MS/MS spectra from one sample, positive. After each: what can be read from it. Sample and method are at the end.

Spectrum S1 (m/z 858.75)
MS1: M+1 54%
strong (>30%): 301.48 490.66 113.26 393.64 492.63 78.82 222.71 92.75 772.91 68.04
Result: Ion formula C52H101NNaO6+; adduct and structure open. This ion alone may not settle the call. Observed at 20.6 min. Collision energy 30.

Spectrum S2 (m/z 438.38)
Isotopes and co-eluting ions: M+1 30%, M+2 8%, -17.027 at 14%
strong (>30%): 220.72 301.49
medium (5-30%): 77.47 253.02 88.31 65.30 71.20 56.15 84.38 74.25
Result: Ion formula C23H52NO6+; adduct and structure open. A better scan would help confirm this. Observed at 20.6 min. Collision energy 30.

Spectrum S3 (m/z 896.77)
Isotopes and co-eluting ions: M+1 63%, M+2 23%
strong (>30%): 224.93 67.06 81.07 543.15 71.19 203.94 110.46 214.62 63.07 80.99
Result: Best ion formula, uncertain: C55H103NNaO6+. This ion alone may not settle the call. Observed at 20.7 min. Collision energy 30.

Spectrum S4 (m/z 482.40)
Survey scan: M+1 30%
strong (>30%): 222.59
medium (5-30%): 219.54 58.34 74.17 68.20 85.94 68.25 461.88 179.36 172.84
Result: Ion formula C25H56NO7+; adduct and structure open. A better scan would help confirm this. Observed at 20.7 min. Collision energy 30.

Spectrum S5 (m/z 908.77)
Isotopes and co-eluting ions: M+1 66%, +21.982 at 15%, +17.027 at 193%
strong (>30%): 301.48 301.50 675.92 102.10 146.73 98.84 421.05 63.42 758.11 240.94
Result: Best ion formula, uncertain: C57H104NaO6+. What was isolated is the M+1 isotope of that ion. Observed at 20.7 min. Collision energy 30.

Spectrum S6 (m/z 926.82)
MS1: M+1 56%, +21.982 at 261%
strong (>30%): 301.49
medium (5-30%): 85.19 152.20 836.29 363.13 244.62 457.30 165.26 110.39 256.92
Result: Ion formula C59H108NO6+; adduct and structure open. A better scan would help confirm this. Observed at 20.8 min. Collision energy 30.

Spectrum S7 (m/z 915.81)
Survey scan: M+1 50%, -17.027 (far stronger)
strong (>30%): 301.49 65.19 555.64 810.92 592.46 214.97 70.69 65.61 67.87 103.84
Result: Best ion formula, uncertain: C58H108NO6+. What was isolated is the M+1 isotope of that ion. Observed at 20.8 min. Collision energy 30.

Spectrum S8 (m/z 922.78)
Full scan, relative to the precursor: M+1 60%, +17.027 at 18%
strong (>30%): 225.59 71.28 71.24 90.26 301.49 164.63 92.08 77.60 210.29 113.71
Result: Best ion formula, uncertain: C57H105NNaO6+. This ion alone may not settle the call. Observed at 20.9 min. Collision energy 30.

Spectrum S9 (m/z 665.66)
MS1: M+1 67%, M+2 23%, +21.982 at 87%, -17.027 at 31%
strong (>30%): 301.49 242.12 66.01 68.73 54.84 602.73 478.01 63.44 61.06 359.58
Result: Best ion formula, uncertain: C42H85N2O3+. A better scan would help confirm this. Observed at 21.1 min. Collision energy 30.

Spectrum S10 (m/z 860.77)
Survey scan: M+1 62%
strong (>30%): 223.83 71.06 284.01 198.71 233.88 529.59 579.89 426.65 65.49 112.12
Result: Ion formula C52H103NNaO6+; adduct and structure open. This ion alone may not settle the call. Observed at 21.1 min. Collision energy 30.

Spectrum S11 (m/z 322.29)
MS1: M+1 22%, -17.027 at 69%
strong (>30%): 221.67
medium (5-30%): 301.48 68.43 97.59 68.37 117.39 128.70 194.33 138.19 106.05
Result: Best ion formula, uncertain: C17H40NO4+. A better scan would help confirm this. Observed at 21.1 min. Collision energy 30.

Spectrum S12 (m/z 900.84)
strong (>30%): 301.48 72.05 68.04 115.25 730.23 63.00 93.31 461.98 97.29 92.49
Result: Best ion formula, uncertain: C58H110NO5+. This ion alone may not settle the call. The spectrum may be mixed. Observed at 21.1 min. Collision energy 30.

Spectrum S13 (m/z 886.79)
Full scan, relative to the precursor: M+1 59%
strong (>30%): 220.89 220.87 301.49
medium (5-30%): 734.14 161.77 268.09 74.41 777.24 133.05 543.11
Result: Best ion formula, uncertain: C54H105NNaO6+. This ion alone may not settle the call. Observed at 21.1 min. Collision energy 30.

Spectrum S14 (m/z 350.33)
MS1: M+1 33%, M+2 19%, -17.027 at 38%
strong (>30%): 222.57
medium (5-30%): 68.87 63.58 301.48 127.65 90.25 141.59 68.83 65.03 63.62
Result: Best ion formula, uncertain: C19H44NO4+. A better scan would help confirm this. Observed at 21.1 min. Collision energy 30.

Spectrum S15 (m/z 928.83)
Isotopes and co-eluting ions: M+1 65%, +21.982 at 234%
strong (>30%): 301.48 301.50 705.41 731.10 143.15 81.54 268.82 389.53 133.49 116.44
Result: Ion formula C59H110NO6+; adduct and structure open. A better scan would help confirm this. Observed at 21.2 min. Collision energy 30.

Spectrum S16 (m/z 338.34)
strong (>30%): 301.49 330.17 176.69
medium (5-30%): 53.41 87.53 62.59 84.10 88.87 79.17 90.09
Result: Best ion formula, uncertain: C22H44NO+. May be an in-source fragment. Observed at 21.3 min. Collision energy 30.

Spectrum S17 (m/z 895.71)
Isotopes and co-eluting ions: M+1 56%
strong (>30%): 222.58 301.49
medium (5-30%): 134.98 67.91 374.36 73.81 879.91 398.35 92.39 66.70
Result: Best ion formula, uncertain: C53H101KNaO6+. This ion alone may not settle the call. Observed at 21.3 min. Collision energy 30.

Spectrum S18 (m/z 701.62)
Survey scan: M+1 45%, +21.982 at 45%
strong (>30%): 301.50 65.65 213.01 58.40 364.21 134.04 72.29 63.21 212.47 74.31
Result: Best ion formula, uncertain: C42H82N2NaO4+. This ion alone may not settle the call. Observed at 21.3 min. Collision energy 30.

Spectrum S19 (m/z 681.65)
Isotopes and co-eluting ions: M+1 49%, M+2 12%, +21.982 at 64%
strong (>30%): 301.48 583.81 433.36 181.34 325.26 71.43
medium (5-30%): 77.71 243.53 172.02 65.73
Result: Ion formula C42H85N2O4+; adduct and structure open. A better scan would help confirm this. Observed at 21.3 min. Collision energy 30.

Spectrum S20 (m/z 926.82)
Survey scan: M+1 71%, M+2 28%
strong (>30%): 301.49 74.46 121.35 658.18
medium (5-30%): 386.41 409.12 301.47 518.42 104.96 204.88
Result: Ion formula C57H109NNaO6+; adduct and structure open. This ion alone may not settle the call. Observed at 21.3 min. Collision energy 30.

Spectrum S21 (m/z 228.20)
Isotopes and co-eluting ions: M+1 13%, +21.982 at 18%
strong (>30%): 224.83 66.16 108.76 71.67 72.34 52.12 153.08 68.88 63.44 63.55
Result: Ion formula C13H26NO2+; adduct and structure open. A better scan would help confirm this. Observed at 21.3 min. Collision energy 30.

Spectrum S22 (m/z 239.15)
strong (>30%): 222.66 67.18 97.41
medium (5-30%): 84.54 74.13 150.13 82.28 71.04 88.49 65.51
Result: Ion formula C10H23O6+; adduct and structure open. A better scan would help confirm this. The spectrum may be mixed. Observed at 21.3 min. Collision energy 30.

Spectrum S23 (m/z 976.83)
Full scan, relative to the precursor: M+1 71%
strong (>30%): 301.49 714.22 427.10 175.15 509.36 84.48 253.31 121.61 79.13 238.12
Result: Best ion formula, uncertain: C61H111NNaO6+. This ion alone may not settle the call. Observed at 21.4 min. Collision energy 30.

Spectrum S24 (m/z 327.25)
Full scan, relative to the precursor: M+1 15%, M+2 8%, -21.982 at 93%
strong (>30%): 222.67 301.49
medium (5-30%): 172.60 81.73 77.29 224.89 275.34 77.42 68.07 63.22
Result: Best ion formula, uncertain: C17H36NaO4+. This ion alone may not settle the call. Observed at 21.4 min. Collision energy 30.

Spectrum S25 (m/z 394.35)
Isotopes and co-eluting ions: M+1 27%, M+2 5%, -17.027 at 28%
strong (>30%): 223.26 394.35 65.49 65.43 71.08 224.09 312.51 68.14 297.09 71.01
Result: Ion formula C21H48NO5+; adduct and structure open. A better scan would help confirm this. Observed at 21.5 min. Collision energy 30.

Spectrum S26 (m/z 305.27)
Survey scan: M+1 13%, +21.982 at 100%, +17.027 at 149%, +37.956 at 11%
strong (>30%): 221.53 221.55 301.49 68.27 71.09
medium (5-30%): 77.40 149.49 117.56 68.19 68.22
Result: Best ion formula, uncertain: C17H37O4+. This ion alone may not settle the call. Observed at 21.5 min. Collision energy 30.

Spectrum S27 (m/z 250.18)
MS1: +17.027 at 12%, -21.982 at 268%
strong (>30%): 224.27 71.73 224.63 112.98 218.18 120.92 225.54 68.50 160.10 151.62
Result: Ion formula C13H25NNaO2+; adduct and structure open. This ion alone may not settle the call. Observed at 21.5 min. Collision energy 30.

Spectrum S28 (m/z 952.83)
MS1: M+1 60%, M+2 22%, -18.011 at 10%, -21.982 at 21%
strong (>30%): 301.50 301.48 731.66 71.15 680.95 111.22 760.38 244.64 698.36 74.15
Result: Ion formula C59H111NNaO6+; adduct and structure open. This ion alone may not settle the call. Observed at 21.6 min. Collision energy 30.

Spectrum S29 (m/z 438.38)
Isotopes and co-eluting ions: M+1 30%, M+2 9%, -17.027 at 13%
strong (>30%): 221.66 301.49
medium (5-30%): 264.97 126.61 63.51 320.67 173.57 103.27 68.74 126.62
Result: Ion formula C23H52NO6+; adduct and structure open. A better scan would help confirm this. Observed at 21.6 min. Collision energy 30.

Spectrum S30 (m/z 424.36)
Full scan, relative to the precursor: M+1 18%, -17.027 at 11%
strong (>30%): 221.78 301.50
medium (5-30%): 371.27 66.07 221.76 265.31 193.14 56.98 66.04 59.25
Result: Ion formula C22H50NO6+; adduct and structure open. A better scan would help confirm this. Observed at 21.6 min. Collision energy 30.

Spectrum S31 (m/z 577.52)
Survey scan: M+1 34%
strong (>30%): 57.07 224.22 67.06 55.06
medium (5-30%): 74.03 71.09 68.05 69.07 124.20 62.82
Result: Best ion formula, uncertain: C37H69O4+. This spectrum alone may not be enough to confirm it. Observed at 21.6 min. Collision energy 30.

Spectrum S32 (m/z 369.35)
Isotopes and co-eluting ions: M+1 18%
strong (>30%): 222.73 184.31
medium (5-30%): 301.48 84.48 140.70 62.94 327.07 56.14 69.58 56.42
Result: Ion formula C27H45+; adduct and structure open. A better scan would help confirm this. Observed at 21.6 min. Collision energy 30.

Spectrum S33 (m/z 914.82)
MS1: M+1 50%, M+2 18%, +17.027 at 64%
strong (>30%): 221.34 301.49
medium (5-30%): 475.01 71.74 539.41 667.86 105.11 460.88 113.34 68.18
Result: Best ion formula, uncertain: C56H109NNaO6+. This ion alone may not settle the call. Observed at 21.6 min. Collision energy 30.

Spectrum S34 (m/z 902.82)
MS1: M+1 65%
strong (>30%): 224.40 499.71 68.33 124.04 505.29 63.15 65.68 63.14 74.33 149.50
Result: Best ion formula, uncertain: C55H109NNaO6+. This ion alone may not settle the call. Observed at 21.6 min. Collision energy 30.

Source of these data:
Instrument: Thermo Q Exactive HF-X Orbitrap
This injection: method: reversed phase C30, polarity switching; run type: pooled QC; chromatography: Reversed phase; Thermo Accucore C30 (150 x 2.1 mm, 2.6 µm); material: Blood (plasma); sample source: Plasma VLDL Fraction; sec fraction: QC Pool
Dataset: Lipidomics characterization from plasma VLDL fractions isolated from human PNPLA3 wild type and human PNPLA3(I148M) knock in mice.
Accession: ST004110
